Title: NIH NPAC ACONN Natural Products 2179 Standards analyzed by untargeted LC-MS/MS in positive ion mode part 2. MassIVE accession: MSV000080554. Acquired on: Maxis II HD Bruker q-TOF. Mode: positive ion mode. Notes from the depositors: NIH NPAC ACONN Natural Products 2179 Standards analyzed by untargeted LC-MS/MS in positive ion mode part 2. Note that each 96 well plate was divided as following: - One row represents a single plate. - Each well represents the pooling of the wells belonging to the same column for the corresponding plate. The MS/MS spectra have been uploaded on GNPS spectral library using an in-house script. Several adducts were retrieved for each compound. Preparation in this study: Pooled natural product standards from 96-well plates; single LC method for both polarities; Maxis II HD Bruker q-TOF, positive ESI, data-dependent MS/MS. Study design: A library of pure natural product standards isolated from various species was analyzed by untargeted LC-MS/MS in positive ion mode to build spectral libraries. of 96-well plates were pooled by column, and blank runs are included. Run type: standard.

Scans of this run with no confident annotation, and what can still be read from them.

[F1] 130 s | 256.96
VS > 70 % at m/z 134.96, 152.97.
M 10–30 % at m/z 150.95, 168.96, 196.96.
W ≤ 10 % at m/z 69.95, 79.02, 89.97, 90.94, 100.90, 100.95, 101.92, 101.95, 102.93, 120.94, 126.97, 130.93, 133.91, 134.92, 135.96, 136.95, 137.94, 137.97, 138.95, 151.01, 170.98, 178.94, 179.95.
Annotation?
Likely inorganic or metal-containing ion. Confidence 0.80.

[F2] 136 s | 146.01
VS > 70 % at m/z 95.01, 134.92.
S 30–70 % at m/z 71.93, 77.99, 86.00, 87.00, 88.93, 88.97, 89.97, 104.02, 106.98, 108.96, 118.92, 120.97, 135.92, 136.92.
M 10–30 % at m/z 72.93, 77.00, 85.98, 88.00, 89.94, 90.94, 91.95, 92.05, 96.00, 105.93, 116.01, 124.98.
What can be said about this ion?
Likely inorganic or metal-containing ion. This scan alone may not settle the call. Confidence 0.72.

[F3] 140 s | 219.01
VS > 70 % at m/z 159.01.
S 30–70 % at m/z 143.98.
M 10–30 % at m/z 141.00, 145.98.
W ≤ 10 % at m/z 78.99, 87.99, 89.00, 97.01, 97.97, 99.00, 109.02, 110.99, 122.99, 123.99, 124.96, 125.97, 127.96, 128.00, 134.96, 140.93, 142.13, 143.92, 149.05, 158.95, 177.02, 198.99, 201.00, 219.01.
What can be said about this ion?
Likely inorganic or metal-containing ion. This scan alone may not settle the call. Confidence 0.71.

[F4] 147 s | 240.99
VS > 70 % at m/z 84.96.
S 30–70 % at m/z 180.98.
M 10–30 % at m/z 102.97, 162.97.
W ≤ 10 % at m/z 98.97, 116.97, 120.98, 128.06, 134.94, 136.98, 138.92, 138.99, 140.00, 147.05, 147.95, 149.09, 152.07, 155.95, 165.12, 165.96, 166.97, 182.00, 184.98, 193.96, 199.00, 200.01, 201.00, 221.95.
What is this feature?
Likely inorganic or metal-containing ion. This scan alone may not settle the call. Confidence 0.62.

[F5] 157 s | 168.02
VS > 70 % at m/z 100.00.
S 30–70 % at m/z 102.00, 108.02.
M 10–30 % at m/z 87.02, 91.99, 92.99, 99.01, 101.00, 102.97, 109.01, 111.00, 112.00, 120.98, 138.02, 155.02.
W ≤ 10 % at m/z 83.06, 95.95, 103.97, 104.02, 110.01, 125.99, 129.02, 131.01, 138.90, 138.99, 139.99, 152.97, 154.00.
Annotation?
Reads as magnesium adduct ion (MgC5H8N2OS+). Confidence 0.67.

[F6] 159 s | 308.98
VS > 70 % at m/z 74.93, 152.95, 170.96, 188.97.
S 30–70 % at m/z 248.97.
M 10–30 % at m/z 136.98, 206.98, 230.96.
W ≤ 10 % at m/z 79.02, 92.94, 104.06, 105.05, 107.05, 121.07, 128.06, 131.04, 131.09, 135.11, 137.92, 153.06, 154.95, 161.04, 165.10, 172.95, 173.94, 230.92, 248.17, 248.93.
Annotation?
Likely inorganic or metal-containing ion. Confidence 0.80.

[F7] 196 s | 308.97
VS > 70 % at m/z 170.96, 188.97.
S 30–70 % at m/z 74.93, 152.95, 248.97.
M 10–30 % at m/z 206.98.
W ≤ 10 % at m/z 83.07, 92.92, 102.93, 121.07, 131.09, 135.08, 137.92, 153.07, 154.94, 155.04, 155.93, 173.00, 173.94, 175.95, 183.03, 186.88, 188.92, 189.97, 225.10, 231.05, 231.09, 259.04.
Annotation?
Likely inorganic or metal-containing ion. Confidence 0.80.

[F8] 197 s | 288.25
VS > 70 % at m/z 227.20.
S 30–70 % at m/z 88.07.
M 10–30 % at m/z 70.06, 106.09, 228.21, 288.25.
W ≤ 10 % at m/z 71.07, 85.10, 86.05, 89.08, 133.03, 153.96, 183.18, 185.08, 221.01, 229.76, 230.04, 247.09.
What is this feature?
Tentatively Lauryl diethanolamide, CCCCCCCCCCCC(=O)N(CCO)CCO or a related isomer (C16H33NO3, [M+H]+). Confidence 0.58.
Chance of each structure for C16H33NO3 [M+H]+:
- Lauryl diethanolamide, CCCCCCCCCCCC(=O)N(CCO)CCO: 0.58
- 2-(2-hydroxyethylamino)ethyl dodecanoate, CCCCCCCCCCCC(=O)OCCNCCO: 0.06
- not listed: 0.36

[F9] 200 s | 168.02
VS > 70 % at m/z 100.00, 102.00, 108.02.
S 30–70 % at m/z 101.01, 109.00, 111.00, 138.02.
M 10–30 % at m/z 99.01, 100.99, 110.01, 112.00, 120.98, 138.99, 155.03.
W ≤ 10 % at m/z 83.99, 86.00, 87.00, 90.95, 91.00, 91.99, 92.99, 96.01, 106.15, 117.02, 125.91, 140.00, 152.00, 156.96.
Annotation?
Reads as magnesium adduct ion (MgC5H8N2OS+). Confidence 0.67.

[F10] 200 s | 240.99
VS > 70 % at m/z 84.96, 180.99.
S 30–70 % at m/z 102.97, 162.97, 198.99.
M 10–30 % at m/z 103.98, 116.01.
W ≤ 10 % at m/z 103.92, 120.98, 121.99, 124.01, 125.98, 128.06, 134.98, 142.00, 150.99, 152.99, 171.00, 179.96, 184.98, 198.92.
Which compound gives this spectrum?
Likely inorganic or metal-containing ion. Confidence 0.80.

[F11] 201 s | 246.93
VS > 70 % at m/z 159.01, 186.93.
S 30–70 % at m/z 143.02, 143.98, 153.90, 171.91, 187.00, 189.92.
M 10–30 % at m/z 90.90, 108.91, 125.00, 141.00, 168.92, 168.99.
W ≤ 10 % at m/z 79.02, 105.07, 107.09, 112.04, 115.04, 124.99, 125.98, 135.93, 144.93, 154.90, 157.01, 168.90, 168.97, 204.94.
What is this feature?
Likely inorganic or metal-containing ion. This scan alone may not settle the call. Confidence 0.71.

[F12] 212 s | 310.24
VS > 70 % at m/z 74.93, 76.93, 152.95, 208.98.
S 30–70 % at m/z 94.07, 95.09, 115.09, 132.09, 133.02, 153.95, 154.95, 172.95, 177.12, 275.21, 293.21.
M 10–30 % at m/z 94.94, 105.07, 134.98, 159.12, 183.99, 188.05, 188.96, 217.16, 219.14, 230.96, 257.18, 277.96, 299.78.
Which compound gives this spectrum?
Best ion formula, uncertain: C16H33NNaO3+. This ion alone may not settle the call.

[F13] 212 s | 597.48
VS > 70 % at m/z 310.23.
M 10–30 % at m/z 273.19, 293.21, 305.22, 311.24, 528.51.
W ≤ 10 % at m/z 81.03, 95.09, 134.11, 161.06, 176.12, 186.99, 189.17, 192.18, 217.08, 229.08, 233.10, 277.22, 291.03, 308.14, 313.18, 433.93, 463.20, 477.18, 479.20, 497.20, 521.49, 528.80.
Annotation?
Tentatively Lauryl diethanolamide, CCCCCCCCCCCC(=O)N(CCO)CCO or a related isomer (C16H33NO3, [2M+Na]+). This ion alone may not settle the call. Confidence 0.70.

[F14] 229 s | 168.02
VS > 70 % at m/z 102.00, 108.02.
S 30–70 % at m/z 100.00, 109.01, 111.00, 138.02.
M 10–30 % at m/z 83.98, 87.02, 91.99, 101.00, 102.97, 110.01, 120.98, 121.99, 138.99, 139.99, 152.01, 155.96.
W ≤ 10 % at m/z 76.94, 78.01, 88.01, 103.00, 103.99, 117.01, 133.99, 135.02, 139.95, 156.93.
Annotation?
Reads as magnesium adduct ion (MgC5H8N2OS+). Confidence 0.67.

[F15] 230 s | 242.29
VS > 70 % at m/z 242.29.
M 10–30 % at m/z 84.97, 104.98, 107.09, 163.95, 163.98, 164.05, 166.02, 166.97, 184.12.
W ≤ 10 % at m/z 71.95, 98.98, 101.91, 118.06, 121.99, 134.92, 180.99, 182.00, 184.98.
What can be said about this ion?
Best ion formula, uncertain: C16H36N+. This scan alone may not settle the call.
